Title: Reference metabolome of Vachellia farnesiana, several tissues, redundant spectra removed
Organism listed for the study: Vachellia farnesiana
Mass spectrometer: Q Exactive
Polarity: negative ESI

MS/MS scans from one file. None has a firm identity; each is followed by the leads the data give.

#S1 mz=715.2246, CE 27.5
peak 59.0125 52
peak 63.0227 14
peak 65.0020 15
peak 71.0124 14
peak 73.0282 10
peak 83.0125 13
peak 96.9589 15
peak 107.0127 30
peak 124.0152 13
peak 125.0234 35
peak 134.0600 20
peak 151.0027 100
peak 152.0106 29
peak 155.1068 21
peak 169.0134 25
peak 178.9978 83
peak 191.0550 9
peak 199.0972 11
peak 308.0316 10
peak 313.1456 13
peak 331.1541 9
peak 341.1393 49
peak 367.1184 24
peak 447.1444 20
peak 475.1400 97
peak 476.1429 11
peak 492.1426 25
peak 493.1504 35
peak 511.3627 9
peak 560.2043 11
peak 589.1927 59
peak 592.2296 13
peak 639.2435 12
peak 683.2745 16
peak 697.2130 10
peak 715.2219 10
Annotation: Formula candidates: C36H35N4O12- (87% of fragment height).

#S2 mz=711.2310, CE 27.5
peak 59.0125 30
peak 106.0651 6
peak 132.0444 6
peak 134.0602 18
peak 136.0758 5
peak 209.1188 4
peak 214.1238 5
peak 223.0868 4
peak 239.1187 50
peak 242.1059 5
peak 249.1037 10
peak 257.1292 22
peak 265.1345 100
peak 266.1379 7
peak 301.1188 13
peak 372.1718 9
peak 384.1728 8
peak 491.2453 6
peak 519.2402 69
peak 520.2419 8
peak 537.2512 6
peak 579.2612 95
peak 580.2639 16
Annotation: Formula candidates: C38H39N4O6S2- (97% of fragment height).

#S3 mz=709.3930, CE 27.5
peak 59.0123 6
peak 78.9577 50
peak 80.9639 5
peak 83.0488 3
peak 96.9681 4
peak 125.0959 4
peak 127.1119 4
peak 152.9949 75
peak 163.1111 3
peak 171.0054 7
peak 171.1021 4 (C9H15O3-)
peak 201.1125 61 (C10H17O4-)
peak 202.1152 5
peak 209.1176 63 (C12H17O3-)
peak 210.1209 5
peak 225.1121 3
peak 227.0323 5 (C6H12O7P-)
peak 227.1290 8 (C12H19O4-)
peak 253.2169 16 (C16H29O2-)
peak 255.2325 7 (C16H31O2-)
peak 381.1318 5 (C15H26O9P-)
peak 455.1670 13
peak 473.1788 60 (C18H34O12P-)
peak 474.1830 4
peak 691.3847 9 (C34H60O12P- (loss of H2O))
peak 709.3923 100 (C34H62O13P- (precursor))
Annotation: The ion is C34H62O13P-. Class: Glycerophospholipids.

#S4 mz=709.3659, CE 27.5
peak 59.0125 40
peak 70.9141 4
peak 71.0125 22
peak 73.0281 5
peak 83.0489 5
peak 85.0284 8
peak 87.0075 6
peak 89.0231 18
peak 96.9590 7
peak 101.0232 17
peak 113.0234 9
peak 119.0341 4 (C4H7O4-)
peak 125.0232 5
peak 129.0908 4
peak 161.0444 4
peak 171.1018 58
peak 173.0442 6
peak 181.1225 4
peak 191.0553 17 (C7H11O6-)
peak 197.1175 10
peak 199.1339 7 (C11H19O3-)
peak 209.1176 97 (C12H17O3-)
peak 210.1206 5
peak 211.1330 13
peak 225.1125 5 (C12H17O4-)
peak 227.1285 24 (C12H19O4-)
peak 235.0815 6
peak 253.0921 9 (C9H17O8-)
peak 293.2121 9 (C18H29O3-)
peak 311.2227 100 (C18H31O4-)
peak 312.2258 6
peak 397.1343 21 (C15H25O12-)
peak 415.1455 25 (C15H27O13-)
peak 445.2068 5
Annotation: Best ion formula, uncertain: C33H57O16-.

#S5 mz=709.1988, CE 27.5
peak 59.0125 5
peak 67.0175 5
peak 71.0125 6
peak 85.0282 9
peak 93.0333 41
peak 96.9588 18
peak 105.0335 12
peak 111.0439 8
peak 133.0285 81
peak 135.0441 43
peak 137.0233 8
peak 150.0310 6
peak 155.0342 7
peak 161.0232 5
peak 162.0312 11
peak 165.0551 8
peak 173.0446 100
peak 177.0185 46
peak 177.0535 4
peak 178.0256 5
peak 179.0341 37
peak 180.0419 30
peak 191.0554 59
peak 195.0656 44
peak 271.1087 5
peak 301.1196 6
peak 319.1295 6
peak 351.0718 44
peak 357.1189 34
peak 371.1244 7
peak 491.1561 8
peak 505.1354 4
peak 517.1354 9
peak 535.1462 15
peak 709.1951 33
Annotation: Best ion formula, uncertain: C32H37O18-.

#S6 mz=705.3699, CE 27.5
peak 83.0489 5
peak 209.1176 100 (C12H17O3-)
peak 210.1209 6
peak 227.1283 15 (C12H19O4-)
peak 253.0919 7
Annotation: Best ion formula, uncertain: C34H57O15-.

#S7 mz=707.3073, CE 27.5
peak 59.0125 11
peak 227.0344 81 (C13H7O4-)
peak 228.0385 5
peak 255.0295 100
peak 256.0352 13
peak 284.0324 54 (C15H8O6-•)
peak 285.0393 16
peak 707.3046 78 (C39H47O12- (precursor))
Annotation: Best ion formula, uncertain: C39H47O12-.
Possible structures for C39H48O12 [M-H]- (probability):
  15% CCC=CCC=CCC=CCCCCCCCC(=O)OCC1OC(Oc2c(-c3ccc(O)cc3)oc3cc(O)cc(O)c3c2=O)C(O)C(O)C1O (in silico)
  85% other

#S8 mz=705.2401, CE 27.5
peak 59.0125 13
peak 71.0125 12
peak 85.0283 4
peak 87.0075 5
peak 89.0230 4
peak 96.9588 9
peak 101.0232 5
peak 107.0126 4
peak 123.0804 6
peak 151.0028 14
peak 171.1015 8
peak 178.9980 9
peak 191.0551 8
peak 199.0389 5
peak 199.1341 5 (C11H19O3-)
peak 201.1132 4 (C10H17O4-)
peak 207.1022 5 (C12H15O3-)
peak 209.1179 30 (C12H17O3-)
peak 225.1125 7 (C12H17O4-)
peak 227.0346 7 (C13H7O4-)
peak 227.1284 15 (C12H19O4-)
peak 243.0296 19 (C13H7O5-)
peak 255.0296 28
peak 271.0247 84
peak 272.0292 6
peak 299.0196 65
peak 300.0272 100 (C15H8O7-•)
peak 301.0346 39
peak 463.0872 10
peak 608.1379 30 (C27H28O16-•)
peak 673.2133 58 (C33H37O15- (loss of CH4O))
peak 674.2172 11
peak 687.3205 5
Annotation: Best ion formula, uncertain: C34H41O16-.

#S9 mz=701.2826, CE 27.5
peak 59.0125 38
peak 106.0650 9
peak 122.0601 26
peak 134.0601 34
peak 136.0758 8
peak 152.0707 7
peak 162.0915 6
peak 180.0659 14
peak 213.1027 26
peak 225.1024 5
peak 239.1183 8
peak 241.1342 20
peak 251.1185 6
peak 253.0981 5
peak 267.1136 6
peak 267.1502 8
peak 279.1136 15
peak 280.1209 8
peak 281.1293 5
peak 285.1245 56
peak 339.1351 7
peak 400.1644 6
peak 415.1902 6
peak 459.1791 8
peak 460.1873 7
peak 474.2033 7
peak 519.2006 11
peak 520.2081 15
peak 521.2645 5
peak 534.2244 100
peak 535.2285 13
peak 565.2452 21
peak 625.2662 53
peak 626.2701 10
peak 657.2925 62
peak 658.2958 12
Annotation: Losses from the precursor: CO2 to 657.2925. Formula candidates: C37H41N4O10- (85% of fragment height).

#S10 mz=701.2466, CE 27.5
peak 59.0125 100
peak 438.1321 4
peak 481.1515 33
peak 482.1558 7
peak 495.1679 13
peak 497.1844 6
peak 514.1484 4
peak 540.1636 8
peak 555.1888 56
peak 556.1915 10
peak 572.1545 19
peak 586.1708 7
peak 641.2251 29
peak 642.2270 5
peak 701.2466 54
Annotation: Losses from the precursor: C2H4O2 to 641.2251, C6H10O4 to 555.1888.

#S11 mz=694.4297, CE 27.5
peak 78.9577 19
peak 83.0487 9
peak 140.0106 7
peak 152.9946 4
peak 163.1119 8
peak 165.1271 5
peak 196.0377 5 (C5H11NO5P-)
peak 199.1329 16
peak 209.1177 100 (C12H17O3-)
peak 210.1203 6
peak 227.1283 28 (C12H19O4-)
peak 255.2326 67 (C16H31O2-)
peak 277.2166 13
peak 452.2774 6 (C21H43NO7P-)
peak 662.4037 19 (C33H61NO10P- (loss of CH4O))
peak 694.4286 46 (C34H65NO11P- (precursor))
Annotation: Tentatively the lipid PE 29:1;O3 (C34H66NO11P, [M-H]-).

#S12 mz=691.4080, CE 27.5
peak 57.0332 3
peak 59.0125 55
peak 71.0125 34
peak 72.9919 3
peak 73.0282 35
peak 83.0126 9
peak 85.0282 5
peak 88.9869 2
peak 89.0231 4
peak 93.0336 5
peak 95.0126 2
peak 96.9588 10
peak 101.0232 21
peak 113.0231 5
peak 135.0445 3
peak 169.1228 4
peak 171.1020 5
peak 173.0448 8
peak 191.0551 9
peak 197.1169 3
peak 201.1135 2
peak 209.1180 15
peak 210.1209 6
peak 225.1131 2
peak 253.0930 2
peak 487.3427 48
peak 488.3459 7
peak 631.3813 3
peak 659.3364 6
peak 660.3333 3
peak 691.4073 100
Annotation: Ion C38H59O11-, likely [M-H]- of C38H60O11; structure open.

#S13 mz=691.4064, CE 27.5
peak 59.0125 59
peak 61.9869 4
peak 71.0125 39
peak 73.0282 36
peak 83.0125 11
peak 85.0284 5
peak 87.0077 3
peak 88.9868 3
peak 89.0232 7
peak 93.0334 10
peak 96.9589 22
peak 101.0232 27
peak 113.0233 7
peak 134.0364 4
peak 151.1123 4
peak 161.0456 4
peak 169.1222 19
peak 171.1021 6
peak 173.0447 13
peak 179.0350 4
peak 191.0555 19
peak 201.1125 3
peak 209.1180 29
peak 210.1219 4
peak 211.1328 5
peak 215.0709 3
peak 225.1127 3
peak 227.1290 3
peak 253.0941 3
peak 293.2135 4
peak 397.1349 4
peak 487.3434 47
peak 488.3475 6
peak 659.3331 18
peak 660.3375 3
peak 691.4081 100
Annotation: Ion C38H59O11-, likely [M-H]- of C38H60O11; structure open.

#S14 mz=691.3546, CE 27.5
peak 83.0489 4
peak 201.1126 23 (C10H17O4-)
peak 209.1177 100 (C12H17O3-)
peak 210.1213 6
peak 227.1284 14 (C12H19O4-)
peak 253.0926 8 (C9H17O8-)
Annotation: Best ion formula, uncertain: C33H55O15-.

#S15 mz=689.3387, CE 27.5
peak 59.0125 8
peak 71.0125 10
peak 83.0490 6
peak 163.1119 7
peak 171.1018 47
peak 201.1126 14 (C10H17O4-)
peak 207.1021 11 (C12H15O3-)
peak 209.1177 100 (C12H17O3-)
peak 210.1217 5
peak 225.1127 34 (C12H17O4-)
peak 227.1285 16 (C12H19O4-)
peak 235.0816 4 (C9H15O7-)
peak 253.0925 13 (C9H17O8-)
peak 461.2028 4 (C21H33O11-)
Annotation: Best ion formula, uncertain: C33H53O15-.
